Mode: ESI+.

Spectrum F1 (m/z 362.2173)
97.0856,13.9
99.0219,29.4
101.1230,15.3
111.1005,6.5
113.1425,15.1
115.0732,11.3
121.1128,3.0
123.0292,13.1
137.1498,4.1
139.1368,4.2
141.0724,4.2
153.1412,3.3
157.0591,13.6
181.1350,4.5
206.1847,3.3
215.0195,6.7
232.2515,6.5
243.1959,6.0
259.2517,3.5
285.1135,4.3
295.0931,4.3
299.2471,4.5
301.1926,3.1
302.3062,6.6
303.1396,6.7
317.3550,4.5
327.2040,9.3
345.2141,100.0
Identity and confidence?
Composition C17H32NO7+; not identified further. This scan alone may not settle the call. (p = 0.95). RT = 15.2 min.
Fragment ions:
m/z 123.0292 C3H7O5+
m/z 243.1959 C14H27O3+ loss of C3H5NO4

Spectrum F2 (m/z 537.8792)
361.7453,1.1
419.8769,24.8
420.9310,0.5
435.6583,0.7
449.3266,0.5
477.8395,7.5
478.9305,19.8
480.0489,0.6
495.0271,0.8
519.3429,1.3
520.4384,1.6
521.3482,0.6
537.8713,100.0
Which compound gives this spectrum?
Likely inorganic or metal-containing ion. (p = 0.65). RT = 15.3 min

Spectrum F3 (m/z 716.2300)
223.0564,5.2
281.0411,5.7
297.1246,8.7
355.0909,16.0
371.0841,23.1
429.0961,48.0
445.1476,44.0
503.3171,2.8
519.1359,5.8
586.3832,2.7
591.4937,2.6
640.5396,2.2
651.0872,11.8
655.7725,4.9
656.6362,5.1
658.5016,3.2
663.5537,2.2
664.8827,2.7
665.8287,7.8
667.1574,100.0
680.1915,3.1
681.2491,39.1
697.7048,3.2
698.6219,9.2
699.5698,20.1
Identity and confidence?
Likely siloxane background ion. This scan alone may not settle the call. (p = 0.93). RT = 15.3 min

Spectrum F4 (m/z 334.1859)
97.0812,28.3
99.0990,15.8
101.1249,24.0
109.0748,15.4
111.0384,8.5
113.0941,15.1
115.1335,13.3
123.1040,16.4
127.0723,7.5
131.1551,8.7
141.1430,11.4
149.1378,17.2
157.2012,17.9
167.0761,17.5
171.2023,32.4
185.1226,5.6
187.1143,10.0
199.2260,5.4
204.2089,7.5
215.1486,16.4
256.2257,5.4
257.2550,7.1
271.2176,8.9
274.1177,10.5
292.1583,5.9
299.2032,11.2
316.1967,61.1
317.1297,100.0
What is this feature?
Best ion formula, uncertain: C15H28NO7+. This scan alone may not settle the call. RT = 15.4 min

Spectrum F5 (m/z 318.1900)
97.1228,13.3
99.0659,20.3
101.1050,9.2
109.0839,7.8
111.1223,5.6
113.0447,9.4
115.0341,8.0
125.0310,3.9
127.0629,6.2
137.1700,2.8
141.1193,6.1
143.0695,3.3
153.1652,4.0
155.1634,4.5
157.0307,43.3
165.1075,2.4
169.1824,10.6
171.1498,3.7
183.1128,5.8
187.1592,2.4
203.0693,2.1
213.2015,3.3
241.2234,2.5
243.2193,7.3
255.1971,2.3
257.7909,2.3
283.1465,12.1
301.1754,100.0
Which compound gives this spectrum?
Composition C15H28NO6+; not identified further. This scan alone may not settle the call. Some main peaks are unassigned, so the spectrum may be mixed. RT = 15.5 min

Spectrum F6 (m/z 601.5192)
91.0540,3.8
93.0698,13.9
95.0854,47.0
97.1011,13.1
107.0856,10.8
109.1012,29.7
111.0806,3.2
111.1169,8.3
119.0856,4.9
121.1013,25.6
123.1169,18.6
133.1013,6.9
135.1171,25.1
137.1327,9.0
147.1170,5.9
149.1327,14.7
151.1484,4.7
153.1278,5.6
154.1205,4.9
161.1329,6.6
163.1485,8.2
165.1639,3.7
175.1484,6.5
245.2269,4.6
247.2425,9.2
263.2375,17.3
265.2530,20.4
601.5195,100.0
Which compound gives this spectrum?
Ion C39H69O4+, likely [M+H-H2O]+ of C39H70O5; structure open. (p = 0.84). RT = 15.5 min.
Fragment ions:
m/z 91.0540 C7H7+
m/z 93.0698 C7H9+
m/z 95.0854 C7H11+
m/z 97.1011 C7H13+
m/z 107.0856 C8H11+
m/z 109.1012 C8H13+
m/z 111.0806 C7H11O+
m/z 111.1169 C8H15+
m/z 119.0856 C9H11+
m/z 121.1013 C9H13+
m/z 123.1169 C9H15+
m/z 133.1013 C10H13+
m/z 135.1171 C10H15+
m/z 137.1327 C10H17+
m/z 147.1170 C11H15+
m/z 149.1327 C11H17+
m/z 151.1484 C11H19+
m/z 153.1278 C10H17O+
m/z 161.1329 C12H17+
m/z 163.1485 C12H19+
m/z 165.1639 C12H21+
m/z 175.1484 C13H19+
m/z 245.2269 C18H29+
m/z 247.2425 C18H31+
m/z 263.2375 C18H31O+
m/z 265.2530 C18H33O+
m/z 601.5195 precursor

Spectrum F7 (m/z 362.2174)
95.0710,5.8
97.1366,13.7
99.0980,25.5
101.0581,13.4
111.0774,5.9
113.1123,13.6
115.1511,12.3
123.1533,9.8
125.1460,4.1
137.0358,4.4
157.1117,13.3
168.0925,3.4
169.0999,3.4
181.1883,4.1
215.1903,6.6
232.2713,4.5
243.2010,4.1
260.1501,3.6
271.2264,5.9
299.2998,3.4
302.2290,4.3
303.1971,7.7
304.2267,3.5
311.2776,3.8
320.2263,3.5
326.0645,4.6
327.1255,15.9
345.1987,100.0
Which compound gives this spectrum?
Composition C17H32NO7+; not identified further. This scan alone may not settle the call. RT = 15.8 min

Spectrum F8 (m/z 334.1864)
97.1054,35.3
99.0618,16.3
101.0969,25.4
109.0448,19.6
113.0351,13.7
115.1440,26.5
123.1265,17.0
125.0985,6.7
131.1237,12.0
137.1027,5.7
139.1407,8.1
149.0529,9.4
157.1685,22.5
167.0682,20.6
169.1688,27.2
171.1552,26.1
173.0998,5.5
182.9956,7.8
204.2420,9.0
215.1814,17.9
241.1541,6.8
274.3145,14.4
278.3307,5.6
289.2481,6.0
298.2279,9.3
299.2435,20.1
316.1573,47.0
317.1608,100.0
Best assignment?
Losses from the precursor: NH3 to 317.1608. Low-mass fragments fit 113.0351 C4H5N2O2+. No confident formula. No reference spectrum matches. RT = 15.8 min

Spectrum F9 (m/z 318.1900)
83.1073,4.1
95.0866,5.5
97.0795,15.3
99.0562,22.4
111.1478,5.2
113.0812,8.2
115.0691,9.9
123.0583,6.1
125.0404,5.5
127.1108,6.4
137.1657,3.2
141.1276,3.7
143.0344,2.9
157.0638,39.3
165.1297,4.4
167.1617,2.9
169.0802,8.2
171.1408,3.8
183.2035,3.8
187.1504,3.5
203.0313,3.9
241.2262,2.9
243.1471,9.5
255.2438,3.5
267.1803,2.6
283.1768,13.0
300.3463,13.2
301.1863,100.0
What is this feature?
Composition C15H28NO6+; not identified further. This scan alone may not settle the call. RT = 15.8 min

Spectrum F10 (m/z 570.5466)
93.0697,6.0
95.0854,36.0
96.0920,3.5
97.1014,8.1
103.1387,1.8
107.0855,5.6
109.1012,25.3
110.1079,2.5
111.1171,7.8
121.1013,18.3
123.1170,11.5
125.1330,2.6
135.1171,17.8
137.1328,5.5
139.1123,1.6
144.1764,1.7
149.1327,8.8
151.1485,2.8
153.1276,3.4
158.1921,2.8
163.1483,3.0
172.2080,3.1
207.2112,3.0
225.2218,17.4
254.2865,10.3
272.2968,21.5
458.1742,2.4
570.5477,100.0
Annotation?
Low-mass fragments fit 163.1483 C12H19+, 153.1276 C10H17O+, 151.1485 C11H19+, 149.1327 C11H17+, 137.1328 C10H17+, 135.1171 C10H15+, 125.1330 C9H17+, 123.1170 C9H15+, 121.1013 C9H13+, 111.1171 C8H15+, 109.1012 C8H13+, 107.0855 C8H11+, 97.1014 C7H13+, 95.0854 C7H11+, 93.0697 C7H9+. No confident formula. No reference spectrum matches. RT = 15.9 min

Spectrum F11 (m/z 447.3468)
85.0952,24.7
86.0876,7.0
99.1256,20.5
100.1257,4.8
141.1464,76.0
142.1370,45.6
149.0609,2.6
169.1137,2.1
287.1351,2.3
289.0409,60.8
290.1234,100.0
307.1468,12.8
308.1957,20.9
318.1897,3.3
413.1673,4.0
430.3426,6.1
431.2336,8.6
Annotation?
Best ion formula, uncertain: C28H47O4+. This scan alone may not settle the call. Some main peaks are unassigned, so the spectrum may be mixed. RT = 15.9 min

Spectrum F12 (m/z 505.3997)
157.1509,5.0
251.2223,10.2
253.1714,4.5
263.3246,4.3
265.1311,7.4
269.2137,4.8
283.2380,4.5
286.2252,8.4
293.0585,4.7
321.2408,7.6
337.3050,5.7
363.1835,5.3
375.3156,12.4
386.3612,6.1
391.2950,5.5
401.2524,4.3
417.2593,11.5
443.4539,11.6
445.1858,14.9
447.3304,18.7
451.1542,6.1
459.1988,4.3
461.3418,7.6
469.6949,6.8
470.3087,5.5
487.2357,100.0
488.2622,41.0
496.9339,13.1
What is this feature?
Best ion formula, uncertain: C30H53N2O4+. This scan alone may not settle the call. RT = 15.9 min

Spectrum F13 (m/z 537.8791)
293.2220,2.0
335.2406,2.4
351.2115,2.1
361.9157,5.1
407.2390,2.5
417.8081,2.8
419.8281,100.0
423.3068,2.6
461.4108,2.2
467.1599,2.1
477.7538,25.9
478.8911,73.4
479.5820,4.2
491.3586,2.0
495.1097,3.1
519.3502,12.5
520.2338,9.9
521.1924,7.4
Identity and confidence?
Likely inorganic or metal-containing ion. This scan alone may not settle the call. (p = 0.78). RT = 16.0 min

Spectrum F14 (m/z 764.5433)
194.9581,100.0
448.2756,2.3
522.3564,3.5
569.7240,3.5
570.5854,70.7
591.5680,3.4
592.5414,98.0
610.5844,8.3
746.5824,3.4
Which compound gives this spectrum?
Best ion formula, uncertain: C40H79NO10P+. This scan alone may not settle the call. (p = 0.71). RT = 16.0 min.
Fragment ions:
m/z 592.5414 C34H75NO4P+ loss of C6H4O6

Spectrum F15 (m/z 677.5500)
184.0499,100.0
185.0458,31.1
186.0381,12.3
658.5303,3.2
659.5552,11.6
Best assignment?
Likely inorganic or metal-containing ion. This scan alone may not settle the call. (p = 0.78). RT = 16.0 min

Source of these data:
Sample origin: Homo sapiens
MS platform: LTQ Velos ETD
Method: LC-MS/MS lipidomics, positive mode
Clinical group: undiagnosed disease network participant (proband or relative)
Material: blood plasma
Dataset: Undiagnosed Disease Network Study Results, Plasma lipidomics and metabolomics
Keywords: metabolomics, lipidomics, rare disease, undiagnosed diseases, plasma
